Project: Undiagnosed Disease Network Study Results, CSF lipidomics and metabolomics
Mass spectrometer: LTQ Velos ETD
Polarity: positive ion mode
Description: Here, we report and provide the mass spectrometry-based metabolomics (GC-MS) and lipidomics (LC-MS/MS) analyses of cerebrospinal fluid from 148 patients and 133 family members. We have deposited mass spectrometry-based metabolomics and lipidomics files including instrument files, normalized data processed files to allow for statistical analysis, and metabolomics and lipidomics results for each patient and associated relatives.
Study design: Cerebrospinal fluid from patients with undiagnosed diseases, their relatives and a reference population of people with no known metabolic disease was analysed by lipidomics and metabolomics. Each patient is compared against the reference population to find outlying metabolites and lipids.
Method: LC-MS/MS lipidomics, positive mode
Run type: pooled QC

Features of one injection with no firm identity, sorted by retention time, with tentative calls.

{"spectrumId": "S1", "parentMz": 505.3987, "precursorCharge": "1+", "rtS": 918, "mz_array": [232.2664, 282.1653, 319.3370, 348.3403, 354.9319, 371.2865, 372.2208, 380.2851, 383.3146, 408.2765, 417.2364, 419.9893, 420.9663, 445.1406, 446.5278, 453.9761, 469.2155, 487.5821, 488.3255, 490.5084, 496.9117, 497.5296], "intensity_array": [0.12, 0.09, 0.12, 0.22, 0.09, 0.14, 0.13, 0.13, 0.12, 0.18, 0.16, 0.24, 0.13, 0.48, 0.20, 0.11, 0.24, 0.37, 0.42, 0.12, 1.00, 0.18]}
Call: Ion formula probably C30H53N2O4+. A better scan would help confirm this. Much of the strong signal is not assigned to this ion.

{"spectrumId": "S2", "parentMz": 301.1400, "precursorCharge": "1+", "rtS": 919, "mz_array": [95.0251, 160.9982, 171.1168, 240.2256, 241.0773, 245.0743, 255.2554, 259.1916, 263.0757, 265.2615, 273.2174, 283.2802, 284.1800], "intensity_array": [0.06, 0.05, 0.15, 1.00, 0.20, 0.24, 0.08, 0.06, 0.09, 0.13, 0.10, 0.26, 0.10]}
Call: Ion formula probably C16H22NaO4+. This ion alone may not settle the call.

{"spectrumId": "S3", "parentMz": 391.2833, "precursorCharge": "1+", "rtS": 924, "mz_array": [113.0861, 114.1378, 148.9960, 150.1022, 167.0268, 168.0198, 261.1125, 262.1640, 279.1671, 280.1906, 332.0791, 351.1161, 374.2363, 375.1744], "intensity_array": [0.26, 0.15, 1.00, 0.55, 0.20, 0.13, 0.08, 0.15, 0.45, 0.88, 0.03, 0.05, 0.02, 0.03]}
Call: Ion formula probably C24H39O4+. A better scan would help confirm this. Much of the strong signal is not assigned to this ion.

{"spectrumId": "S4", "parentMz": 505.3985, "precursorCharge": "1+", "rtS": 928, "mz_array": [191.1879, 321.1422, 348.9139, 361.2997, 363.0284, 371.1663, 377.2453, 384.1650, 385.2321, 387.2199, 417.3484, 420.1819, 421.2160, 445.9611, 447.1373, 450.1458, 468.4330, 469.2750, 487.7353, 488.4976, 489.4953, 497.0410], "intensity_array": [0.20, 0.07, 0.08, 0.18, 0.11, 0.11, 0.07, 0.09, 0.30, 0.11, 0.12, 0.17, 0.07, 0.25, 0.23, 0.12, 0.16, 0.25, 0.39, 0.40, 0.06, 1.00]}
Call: Ion formula probably C30H53N2O4+. A better scan would help confirm this. Much of the strong signal is not assigned to this ion.

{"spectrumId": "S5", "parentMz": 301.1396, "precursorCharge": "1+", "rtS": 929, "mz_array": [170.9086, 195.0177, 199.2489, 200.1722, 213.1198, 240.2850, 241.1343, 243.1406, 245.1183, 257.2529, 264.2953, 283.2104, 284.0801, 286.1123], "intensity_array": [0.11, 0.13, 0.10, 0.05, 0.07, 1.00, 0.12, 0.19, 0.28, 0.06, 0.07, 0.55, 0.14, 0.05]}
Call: The ion is C16H22NaO4+. This ion alone may not settle the call.

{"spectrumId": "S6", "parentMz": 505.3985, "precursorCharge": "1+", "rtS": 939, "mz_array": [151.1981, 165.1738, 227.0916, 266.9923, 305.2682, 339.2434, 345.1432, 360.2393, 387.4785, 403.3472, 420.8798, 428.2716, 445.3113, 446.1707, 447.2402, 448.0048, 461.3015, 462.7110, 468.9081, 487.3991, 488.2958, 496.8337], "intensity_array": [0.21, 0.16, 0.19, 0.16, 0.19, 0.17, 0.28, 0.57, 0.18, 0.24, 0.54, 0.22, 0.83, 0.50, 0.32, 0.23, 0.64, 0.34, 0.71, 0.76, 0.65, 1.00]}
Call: Ion formula probably C30H53N2O4+. A better scan would help confirm this. Much of the strong signal is not assigned to this ion.

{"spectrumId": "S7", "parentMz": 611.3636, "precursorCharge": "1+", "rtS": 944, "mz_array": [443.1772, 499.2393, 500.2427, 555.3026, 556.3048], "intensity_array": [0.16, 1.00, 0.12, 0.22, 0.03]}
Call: Ion formula probably C40H52O3P+. (p = 0.66).
Peaks:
- 555.3026 C36H44O3P+ (C4H8 lost)
- 499.2393 C32H36O3P+ (C8H16 lost)
- 443.1772 C28H28O3P+ (C12H24 lost)
Ranked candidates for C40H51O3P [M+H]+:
- CC(C)(C)c1ccc(OP(Oc2ccc(-c3ccccc3)cc2)Oc2ccc(C(C)(C)C)cc2C(C)(C)C)c(C(C)(C)C)c1 (in silico) (10%)
- none of these (90%)

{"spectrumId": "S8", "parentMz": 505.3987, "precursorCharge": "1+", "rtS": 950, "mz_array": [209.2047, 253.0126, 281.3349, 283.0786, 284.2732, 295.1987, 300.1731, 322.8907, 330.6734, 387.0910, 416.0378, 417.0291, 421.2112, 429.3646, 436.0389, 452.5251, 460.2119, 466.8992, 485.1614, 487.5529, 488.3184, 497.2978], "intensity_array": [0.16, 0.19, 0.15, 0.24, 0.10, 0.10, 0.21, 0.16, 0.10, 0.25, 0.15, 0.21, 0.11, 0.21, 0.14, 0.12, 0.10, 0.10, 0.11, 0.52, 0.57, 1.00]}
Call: Ion formula probably C30H53N2O4+. A better scan would help confirm this. Much of the strong signal is not assigned to this ion.

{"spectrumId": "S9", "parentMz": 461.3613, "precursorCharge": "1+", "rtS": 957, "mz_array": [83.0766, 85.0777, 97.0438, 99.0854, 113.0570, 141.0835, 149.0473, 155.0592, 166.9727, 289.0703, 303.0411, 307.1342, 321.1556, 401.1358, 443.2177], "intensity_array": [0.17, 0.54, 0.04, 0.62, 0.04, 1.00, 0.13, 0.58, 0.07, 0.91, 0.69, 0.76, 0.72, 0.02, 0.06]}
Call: The ion is C29H49O4+. A better scan would help confirm this. Much of the strong signal is not assigned to this ion.

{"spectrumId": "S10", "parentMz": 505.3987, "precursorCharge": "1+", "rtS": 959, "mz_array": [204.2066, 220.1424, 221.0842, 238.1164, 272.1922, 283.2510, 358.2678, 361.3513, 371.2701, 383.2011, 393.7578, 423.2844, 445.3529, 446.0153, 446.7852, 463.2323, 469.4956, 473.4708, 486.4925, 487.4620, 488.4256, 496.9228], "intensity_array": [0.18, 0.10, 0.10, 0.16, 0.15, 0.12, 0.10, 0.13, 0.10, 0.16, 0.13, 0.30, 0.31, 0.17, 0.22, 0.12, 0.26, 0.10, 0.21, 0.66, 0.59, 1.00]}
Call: Ion formula probably C30H53N2O4+. A better scan would help confirm this. Much of the strong signal is not assigned to this ion.

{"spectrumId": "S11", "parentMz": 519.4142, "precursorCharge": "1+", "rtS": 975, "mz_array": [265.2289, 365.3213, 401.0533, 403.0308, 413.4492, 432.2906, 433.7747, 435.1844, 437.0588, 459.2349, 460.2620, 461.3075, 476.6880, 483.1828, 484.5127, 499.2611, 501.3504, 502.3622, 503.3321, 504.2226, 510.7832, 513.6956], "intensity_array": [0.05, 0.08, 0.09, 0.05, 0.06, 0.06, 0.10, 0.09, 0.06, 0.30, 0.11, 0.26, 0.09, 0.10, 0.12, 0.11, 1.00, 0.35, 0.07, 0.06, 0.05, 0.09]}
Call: Ion formula probably C31H55N2O4+. A better scan would help confirm this. Much of the strong signal is not assigned to this ion.

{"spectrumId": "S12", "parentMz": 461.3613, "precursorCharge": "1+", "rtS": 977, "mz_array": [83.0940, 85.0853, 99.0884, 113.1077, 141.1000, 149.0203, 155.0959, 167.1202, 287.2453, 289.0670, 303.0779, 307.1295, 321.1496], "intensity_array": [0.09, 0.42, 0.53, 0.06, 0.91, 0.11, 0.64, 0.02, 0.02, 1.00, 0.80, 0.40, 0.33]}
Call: The ion is C29H49O4+. A better scan would help confirm this. Much of the strong signal is not assigned to this ion.

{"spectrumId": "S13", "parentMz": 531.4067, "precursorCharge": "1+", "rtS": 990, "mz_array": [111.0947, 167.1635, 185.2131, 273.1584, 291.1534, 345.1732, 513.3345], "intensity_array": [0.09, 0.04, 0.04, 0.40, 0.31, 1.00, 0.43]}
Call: Ion formula probably C30H59O5S+. A better scan would help confirm this. Much of the strong signal is not assigned to this ion.

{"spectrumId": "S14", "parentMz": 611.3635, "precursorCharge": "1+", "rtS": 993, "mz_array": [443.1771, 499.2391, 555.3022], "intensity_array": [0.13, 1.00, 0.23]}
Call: Ion formula probably C40H52O3P+. (p = 0.66).
Peaks:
- 555.3022 C36H44O3P+ (C4H8 lost)
- 499.2391 C32H36O3P+ (C8H16 lost)
- 443.1771 C28H28O3P+ (C12H24 lost)
Ranked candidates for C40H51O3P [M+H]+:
- CC(C)(C)c1ccc(OP(Oc2ccc(-c3ccccc3)cc2)Oc2ccc(C(C)(C)C)cc2C(C)(C)C)c(C(C)(C)C)c1 (in silico) (10%)
- none of these (90%)

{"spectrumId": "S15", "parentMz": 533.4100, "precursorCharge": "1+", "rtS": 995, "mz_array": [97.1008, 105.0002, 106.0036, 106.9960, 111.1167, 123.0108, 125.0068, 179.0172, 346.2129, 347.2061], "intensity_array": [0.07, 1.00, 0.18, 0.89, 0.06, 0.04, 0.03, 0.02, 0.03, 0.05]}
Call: Fragments with one fitting formula: 111.1167 C8H15+, 97.1008 C7H13+.

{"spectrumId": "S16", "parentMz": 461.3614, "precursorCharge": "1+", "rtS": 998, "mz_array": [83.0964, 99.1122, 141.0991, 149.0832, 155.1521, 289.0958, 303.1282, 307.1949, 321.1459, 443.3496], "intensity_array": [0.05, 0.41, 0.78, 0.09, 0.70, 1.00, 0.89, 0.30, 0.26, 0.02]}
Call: The ion is C29H49O4+. A better scan would help confirm this. Much of the strong signal is not assigned to this ion.

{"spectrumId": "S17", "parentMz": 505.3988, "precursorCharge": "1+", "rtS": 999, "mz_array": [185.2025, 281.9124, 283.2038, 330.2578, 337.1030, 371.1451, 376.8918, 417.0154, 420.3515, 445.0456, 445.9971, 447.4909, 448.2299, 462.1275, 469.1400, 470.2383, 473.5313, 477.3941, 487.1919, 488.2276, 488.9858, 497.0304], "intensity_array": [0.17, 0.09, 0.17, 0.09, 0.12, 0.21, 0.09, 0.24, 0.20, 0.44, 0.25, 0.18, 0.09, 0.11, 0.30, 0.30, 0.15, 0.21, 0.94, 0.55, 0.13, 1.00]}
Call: Ion formula probably C30H53N2O4+. A better scan would help confirm this. Much of the strong signal is not assigned to this ion.

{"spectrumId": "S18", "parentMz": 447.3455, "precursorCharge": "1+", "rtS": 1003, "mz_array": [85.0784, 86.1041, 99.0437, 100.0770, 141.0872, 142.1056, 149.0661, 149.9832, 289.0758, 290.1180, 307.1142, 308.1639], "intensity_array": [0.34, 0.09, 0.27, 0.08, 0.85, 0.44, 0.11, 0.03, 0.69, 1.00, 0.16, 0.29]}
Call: Ion formula probably C28H47O4+. Much of the strong signal is not assigned to this ion.

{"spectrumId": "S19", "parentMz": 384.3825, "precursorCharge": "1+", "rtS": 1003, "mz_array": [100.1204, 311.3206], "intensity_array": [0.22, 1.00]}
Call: The ion is C24H50NO2+.

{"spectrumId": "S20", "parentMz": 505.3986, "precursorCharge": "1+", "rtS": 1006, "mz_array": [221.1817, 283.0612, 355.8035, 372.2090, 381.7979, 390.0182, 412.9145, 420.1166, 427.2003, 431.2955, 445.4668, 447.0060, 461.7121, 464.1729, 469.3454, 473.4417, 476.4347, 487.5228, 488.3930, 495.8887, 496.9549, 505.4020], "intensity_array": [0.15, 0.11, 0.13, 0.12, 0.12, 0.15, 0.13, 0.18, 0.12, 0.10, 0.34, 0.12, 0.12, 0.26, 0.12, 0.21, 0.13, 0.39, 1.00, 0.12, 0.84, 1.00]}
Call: Ion formula probably C30H53N2O4+. A better scan would help confirm this. Much of the strong signal is not assigned to this ion.

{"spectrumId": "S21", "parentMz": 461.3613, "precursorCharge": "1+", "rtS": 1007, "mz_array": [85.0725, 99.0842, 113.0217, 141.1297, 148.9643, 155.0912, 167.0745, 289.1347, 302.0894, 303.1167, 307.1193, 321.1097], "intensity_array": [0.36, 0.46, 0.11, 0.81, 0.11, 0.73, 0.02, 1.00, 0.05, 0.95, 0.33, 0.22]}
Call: Ion formula probably C29H49O4+. A better scan would help confirm this. Much of the strong signal is not assigned to this ion.

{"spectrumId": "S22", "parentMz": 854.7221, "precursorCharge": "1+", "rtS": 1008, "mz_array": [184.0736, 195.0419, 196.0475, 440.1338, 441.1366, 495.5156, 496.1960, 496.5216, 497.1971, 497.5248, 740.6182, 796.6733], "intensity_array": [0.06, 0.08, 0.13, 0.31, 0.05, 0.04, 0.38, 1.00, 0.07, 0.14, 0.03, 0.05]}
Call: Ion formula probably C54H96NO6+.
